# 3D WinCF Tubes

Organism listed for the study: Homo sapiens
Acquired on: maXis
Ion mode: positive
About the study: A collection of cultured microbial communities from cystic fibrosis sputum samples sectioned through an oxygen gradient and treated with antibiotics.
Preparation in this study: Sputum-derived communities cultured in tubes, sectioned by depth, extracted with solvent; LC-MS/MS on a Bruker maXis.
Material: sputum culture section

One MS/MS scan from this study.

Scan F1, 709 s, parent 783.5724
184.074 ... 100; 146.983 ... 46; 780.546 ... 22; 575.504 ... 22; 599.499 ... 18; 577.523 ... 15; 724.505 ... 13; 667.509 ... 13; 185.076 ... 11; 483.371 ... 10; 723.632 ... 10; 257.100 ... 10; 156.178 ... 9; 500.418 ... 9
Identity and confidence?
Tentatively the lipid PC 36:4 (C44H80NO8P, [M+H]+). The selected precursor is its M+1 isotope peak. Estimated probability 0.51.
